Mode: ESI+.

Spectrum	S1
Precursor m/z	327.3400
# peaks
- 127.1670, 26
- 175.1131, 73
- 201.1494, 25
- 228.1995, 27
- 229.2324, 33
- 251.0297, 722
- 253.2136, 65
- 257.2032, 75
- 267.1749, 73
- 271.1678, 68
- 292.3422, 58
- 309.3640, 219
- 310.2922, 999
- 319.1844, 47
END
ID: Best ion formula, uncertain: C20H43N2O+. This scan alone may not settle the call. Some main peaks are unassigned, so the spectrum may be mixed. RT = 33.2 min

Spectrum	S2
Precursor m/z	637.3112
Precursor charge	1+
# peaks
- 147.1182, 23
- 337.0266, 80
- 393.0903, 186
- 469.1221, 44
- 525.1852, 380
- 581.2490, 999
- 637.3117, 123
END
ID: Precursor loses C4H8 to 581.2490. Tentative formulas, best first: C29H49O15+ 0.42. RT = 33.5 min

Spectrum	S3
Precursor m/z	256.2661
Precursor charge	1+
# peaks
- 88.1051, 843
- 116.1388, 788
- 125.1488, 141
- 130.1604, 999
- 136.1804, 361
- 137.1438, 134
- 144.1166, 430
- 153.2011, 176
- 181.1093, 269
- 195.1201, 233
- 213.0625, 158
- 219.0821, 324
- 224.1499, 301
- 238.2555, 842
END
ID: Precursor loses H2O to 238.2555. Small ions: 130.1604 C8H20N+. RT = 33.5 min

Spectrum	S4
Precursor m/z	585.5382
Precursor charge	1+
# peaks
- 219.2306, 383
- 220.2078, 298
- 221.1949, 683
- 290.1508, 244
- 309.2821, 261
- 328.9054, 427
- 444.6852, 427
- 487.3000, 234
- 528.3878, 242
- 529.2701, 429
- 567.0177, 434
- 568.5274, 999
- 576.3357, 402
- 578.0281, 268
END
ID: Best ion formula, uncertain: C36H70N2NaO2+. Another ion of the same compound would help confirm this. Some main peaks are unassigned, so the spectrum may be mixed. RT = 33.7 min

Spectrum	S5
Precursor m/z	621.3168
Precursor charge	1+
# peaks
- 215.1130, 43
- 241.1825, 65 C14H25O3+
- 271.1943, 138 C15H27O4+
- 279.1021, 65
- 295.1061, 25
- 335.2194, 158
- 377.1363, 24
- 433.1805, 275
- 453.1245, 60 C21H27O7P2+
- 509.2258, 408 C26H39O6P2+
- 565.2594, 999 C29H43O7P2+ (loss of C4H8)
- 566.0036, 24
END
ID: Likely formula C33H50O7P2 ([M+H]+, ion C33H51O7P2+). Likely class: Benzene and substituted derivatives. This scan alone may not settle the call. RT = 33.8 min.
Candidates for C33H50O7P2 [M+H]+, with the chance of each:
- 29% CC(C)(C)c1ccc(OP2OCC3(CO2)COP(=O)(Oc2ccc(C(C)(C)C)cc2C(C)(C)C)OC3)c(C(C)(C)C)c1
- 3% CC(C)(C)c1ccc(OP2(=O)OCC3(CO2)COP(=O)(c2ccc(C(C)(C)C)cc2C(C)(C)C)OC3)c(C(C)(C)C)c1 (in silico)
- 68% other

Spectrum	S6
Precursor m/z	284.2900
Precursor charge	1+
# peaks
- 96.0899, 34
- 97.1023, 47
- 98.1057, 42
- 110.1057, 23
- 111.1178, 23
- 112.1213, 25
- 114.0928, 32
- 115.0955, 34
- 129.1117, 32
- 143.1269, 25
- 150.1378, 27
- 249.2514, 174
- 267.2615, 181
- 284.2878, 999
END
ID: Precursor loses H2O + NH3 to 249.2514. RT = 33.8 min

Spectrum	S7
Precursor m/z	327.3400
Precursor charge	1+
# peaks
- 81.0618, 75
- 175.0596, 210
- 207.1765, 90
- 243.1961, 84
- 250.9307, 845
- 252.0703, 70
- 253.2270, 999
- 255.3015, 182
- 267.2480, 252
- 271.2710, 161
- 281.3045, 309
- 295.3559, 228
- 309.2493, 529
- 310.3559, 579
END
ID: Best ion formula, uncertain: C20H43N2O+. This scan alone may not settle the call. Some main peaks are unassigned, so the spectrum may be mixed. RT = 34.2 min

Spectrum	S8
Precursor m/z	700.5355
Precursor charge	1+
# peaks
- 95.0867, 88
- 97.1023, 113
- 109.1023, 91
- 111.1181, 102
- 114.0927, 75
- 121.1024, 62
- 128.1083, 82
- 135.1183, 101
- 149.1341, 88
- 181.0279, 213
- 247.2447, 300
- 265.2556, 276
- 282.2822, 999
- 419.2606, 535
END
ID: Small ions: 111.1181 C8H15+, 97.1023 C7H13+. Tentative formulas, best first: C39H75NO7P+ 0.18; C46H70NO4+ 0.09. RT = 34.2 min

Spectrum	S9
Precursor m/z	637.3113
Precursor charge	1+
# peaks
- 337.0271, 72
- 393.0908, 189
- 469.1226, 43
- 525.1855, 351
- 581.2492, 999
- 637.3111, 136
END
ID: Precursor loses C4H8 to 581.2492. Tentative formulas, best first: C29H49O15+ 0.42. RT = 34.6 min

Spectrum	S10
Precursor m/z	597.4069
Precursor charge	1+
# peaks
- 219.1092, 999 C7H15N4O4+
- 339.2684, 33
- 367.3183, 87 C25H39N2+
- 455.1421, 174
- 456.2299, 38
- 524.2632, 55
- 541.2096, 21
- 579.7341, 96
- 580.3914, 113
END
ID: Tentatively Cn1c(=O)n(Cc2cc(C(C)(C)C)c(O)c(C(C)(C)C)c2)c(=O)n(Cc2cc(C(C)(C)C)c(O)c(C(C)(C)C)c2)c1=O (C34H49N3O5, [M+NH4]+). Another ion of the same compound would help confirm this. RT = 34.6 min

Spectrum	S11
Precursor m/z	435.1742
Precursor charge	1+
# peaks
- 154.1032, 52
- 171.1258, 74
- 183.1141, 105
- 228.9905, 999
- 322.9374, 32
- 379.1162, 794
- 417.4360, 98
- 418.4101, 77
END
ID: Composition C19H33O7P2+; not identified further. This scan alone may not settle the call. RT = 35.0 min

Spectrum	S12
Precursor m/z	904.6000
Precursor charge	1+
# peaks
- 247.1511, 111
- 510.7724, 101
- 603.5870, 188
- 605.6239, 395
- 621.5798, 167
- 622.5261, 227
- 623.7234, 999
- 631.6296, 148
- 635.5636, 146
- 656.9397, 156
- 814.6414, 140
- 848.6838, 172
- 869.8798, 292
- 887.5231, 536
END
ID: Best ion formula, uncertain: C47H87NO13P+. Some main peaks are unassigned, so the spectrum may be mixed. RT = 35.0 min

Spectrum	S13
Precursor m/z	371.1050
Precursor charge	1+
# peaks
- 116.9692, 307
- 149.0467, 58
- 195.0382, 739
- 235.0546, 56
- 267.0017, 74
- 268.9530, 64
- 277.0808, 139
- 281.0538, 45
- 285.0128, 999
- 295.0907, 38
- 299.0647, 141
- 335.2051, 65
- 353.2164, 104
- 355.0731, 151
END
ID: Likely siloxane background ion. This scan alone may not settle the call. RT = 35.1 min

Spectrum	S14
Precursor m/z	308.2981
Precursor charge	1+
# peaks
- 95.0866, 149 C7H11+
- 97.1022, 103 C7H13+
- 109.1023, 146 C8H13+
- 114.0925, 92 C6H12NO+
- 121.1024, 82 C9H13+
- 123.1181, 109 C9H15+
- 128.1083, 96 C7H14NO+
- 135.1182, 75 C10H15+
- 137.1338, 77 C10H17+
- 142.1241, 77 C8H16NO+
- 170.1555, 67 C10H20NO+
- 273.2607, 464 C20H33+ (loss of H2O + NH3)
- 291.2714, 822 C20H35O+ (loss of NH3)
- 308.2979, 999 C20H38NO+ precursor
END
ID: Probably FA 20:2 amide, C20H37NO, as [M+H]+. RT = 35.2 min

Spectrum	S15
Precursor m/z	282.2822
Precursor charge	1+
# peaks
- 95.0867, 84 C7H11+
- 97.1024, 138 C7H13+
- 100.0769, 65 C5H10NO+
- 109.1025, 70 C8H13+
- 111.1182, 103 C8H15+
- 114.0927, 106 C6H12NO+
- 121.1027, 69 C9H13+
- 128.1085, 92 C7H14NO+
- 135.1185, 101 C10H15+
- 142.1243, 64 C8H16NO+
- 149.1343, 90 C11H17+
- 247.2450, 280 C18H31+ (loss of H2O + NH3)
- 265.2559, 290 C18H33O+ (loss of NH3)
- 282.2826, 999 C18H36NO+ precursor
END
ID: Tentatively the lipid FA 18:1 amide (C18H35NO, [M+H]+). RT = 35.3 min

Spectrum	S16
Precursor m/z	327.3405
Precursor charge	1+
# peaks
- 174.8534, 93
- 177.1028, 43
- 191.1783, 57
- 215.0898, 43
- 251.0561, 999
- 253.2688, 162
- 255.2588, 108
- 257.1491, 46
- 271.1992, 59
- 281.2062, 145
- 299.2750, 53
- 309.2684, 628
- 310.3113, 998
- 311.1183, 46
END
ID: Composition C20H43N2O+; not identified further. This scan alone may not settle the call. Some main peaks are unassigned, so the spectrum may be mixed. RT = 35.3 min

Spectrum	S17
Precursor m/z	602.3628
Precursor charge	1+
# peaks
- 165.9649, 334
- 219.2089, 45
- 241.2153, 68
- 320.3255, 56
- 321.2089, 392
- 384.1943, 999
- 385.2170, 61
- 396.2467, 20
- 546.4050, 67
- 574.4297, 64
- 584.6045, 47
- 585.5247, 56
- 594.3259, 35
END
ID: Likely Cn1c(=O)n(Cc2cc(C(C)(C)C)c(O)c(C(C)(C)C)c2)c(=O)n(Cc2cc(C(C)(C)C)c(O)c(C(C)(C)C)c2)c1=O (C34H49N3O5, [M+Na]+). Likely class: Benzene and substituted derivatives. This scan alone may not settle the call. RT = 35.6 min.
Candidates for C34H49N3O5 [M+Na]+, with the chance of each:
- 73% Cn1c(=O)n(Cc2cc(C(C)(C)C)c(O)c(C(C)(C)C)c2)c(=O)n(Cc2cc(C(C)(C)C)c(O)c(C(C)(C)C)c2)c1=O
- 27% other

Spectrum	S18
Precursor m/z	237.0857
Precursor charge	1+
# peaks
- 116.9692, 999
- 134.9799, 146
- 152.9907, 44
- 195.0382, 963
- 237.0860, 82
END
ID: Probably not a sample metabolite as such: calcium adduct ion, CaC8H21O3S+. RT = 35.6 min

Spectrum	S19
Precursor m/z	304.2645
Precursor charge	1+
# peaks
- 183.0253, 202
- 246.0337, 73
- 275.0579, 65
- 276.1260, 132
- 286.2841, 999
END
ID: Composition C18H35NNaO+; not identified further. Another ion of the same compound would help confirm this. RT = 35.9 min

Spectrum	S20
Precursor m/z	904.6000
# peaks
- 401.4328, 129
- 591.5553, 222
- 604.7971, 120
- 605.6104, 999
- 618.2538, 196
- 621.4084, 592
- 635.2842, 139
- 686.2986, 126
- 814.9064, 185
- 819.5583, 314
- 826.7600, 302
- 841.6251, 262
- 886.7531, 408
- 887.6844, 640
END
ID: Tentatively the lipid PI 38:4 (C47H83O13P, [M+NH4]+). RT = 36.1 min

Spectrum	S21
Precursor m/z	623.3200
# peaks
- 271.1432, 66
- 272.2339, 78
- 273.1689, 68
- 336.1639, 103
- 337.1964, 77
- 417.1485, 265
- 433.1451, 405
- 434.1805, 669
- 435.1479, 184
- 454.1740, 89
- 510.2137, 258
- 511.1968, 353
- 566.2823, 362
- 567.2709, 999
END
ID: Best ion formula, uncertain: C33H51O7P2+. What was isolated is the M+2 isotope of that ion. RT = 36.2 min

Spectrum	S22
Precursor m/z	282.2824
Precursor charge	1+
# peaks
- 95.0866, 85 C7H11+
- 97.1023, 147 C7H13+
- 100.0768, 65 C5H10NO+
- 109.1024, 65 C8H13+
- 111.1181, 97 C8H15+
- 114.0926, 108 C6H12NO+
- 121.1025, 64 C9H13+
- 128.1084, 87 C7H14NO+
- 135.1183, 98 C10H15+
- 142.1242, 66 C8H16NO+
- 149.1340, 76 C11H17+
- 247.2447, 295 C18H31+ (loss of H2O + NH3)
- 265.2556, 278 C18H33O+ (loss of NH3)
- 282.2823, 999 C18H36NO+ precursor
END
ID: Tentatively the lipid FA 18:1 amide (C18H35NO, [M+H]+). RT = 36.3 min

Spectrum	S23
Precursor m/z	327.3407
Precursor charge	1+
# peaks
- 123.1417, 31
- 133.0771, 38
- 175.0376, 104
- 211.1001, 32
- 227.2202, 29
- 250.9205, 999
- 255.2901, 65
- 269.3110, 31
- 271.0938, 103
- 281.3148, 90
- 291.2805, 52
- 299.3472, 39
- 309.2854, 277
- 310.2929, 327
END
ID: Composition C20H43N2O+; not identified further. This scan alone may not settle the call. Some main peaks are unassigned, so the spectrum may be mixed. RT = 36.3 min

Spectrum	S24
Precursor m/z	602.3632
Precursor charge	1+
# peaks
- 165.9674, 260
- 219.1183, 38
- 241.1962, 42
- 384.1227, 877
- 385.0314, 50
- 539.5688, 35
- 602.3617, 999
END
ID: Composition C34H49N3NaO5+; not identified further. This scan alone may not settle the call. Some main peaks are unassigned, so the spectrum may be mixed. RT = 36.6 min

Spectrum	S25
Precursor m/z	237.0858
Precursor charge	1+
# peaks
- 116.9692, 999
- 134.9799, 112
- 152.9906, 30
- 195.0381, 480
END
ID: Probably not a sample metabolite as such: calcium adduct ion, CaC8H21O3S+. RT = 36.6 min

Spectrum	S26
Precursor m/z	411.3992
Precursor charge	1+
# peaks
- 142.1605, 210 C9H20N+
- 154.1607, 38
- 172.1714, 106 C10H22NO+
- 184.1715, 235 C11H22NO+
- 282.2458, 873 C17H32NO2+
- 313.3246, 999 C19H41N2O+ (loss of C6H10O)
- 411.3998, 34 C25H51N2O2+ precursor
END
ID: Likely formula C25H50N2O2 ([M+H]+, ion C25H51N2O2+). Likely class: Fatty Acyls. RT = 36.9 min

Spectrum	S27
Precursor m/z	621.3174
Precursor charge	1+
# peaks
- 215.1516, 39
- 241.1978, 76 C18H25+
- 271.2129, 145
- 279.1206, 54
- 335.1747, 176
- 433.2029, 158
- 453.1633, 52 C22H31O6P2+
- 509.2366, 413 C30H39O3P2+
- 565.2967, 999 C30H47O6P2+ (loss of C3H4O)
END
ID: Likely formula C33H50O7P2 ([M+H]+, ion C33H51O7P2+). Likely class: Benzene and substituted derivatives. This scan alone may not settle the call. RT = 36.9 min.
Candidates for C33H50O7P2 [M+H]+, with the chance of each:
- 29% CC(C)(C)c1ccc(OP2OCC3(CO2)COP(=O)(Oc2ccc(C(C)(C)C)cc2C(C)(C)C)OC3)c(C(C)(C)C)c1
- 3% CC(C)(C)c1ccc(OP2(=O)OCC3(CO2)COP(=O)(c2ccc(C(C)(C)C)cc2C(C)(C)C)OC3)c(C(C)(C)C)c1 (in silico)
- 68% other

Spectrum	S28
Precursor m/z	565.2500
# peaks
- 159.0818, 62 C11H11O+
- 213.1669, 50 C16H21+
- 215.1452, 216 C15H19O+
- 223.0542, 254
- 241.0642, 44 C11H14O4P+
- 271.2087, 345 C19H27O+
- 279.1172, 488
- 299.3089, 46
- 335.1805, 289
- 377.0950, 109 C15H23O7P2+
- 397.0671, 37
- 453.1280, 311 C21H27O7P2+
- 509.1907, 999 C25H35O7P2+ (loss of C4H8)
- 565.2534, 792 C29H43O7P2+ precursor
END
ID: Best ion formula, uncertain: C29H43O7P2+. RT = 37.0 min

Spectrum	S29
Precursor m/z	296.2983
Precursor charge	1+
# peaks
- 95.0866, 139 C7H11+
- 97.1023, 226 C7H13+
- 100.0769, 112 C5H10NO+
- 109.1024, 111 C8H13+
- 111.1182, 133 C8H15+
- 114.0926, 174 C6H12NO+
- 121.1025, 114 C9H13+
- 128.1084, 135 C7H14NO+
- 135.1184, 139 C10H15+
- 142.1242, 82 C8H16NO+
- 149.1341, 118 C11H17+
- 261.2607, 148 C19H33+ (loss of H2O + NH3)
- 279.2715, 105 C19H35O+ (loss of NH3)
- 296.2981, 999 C19H38NO+ precursor
END
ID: Likely formula C19H37NO ([M+H]+, ion C19H38NO+). Likely class: Fatty Acyls. RT = 37.0 min

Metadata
Sample origin: Mus musculus
Mass spectrometer: LTQ Orbitrap Velos
Preparation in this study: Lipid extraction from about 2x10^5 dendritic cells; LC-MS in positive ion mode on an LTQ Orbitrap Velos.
Material: dendritic cells
Method: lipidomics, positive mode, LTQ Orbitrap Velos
Time: 4 h
Treatment: West Nile virus wild type (WNV-NY)
Dataset: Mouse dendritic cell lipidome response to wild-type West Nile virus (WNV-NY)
Keywords: omics, proteomics, West Nile virus
MassIVE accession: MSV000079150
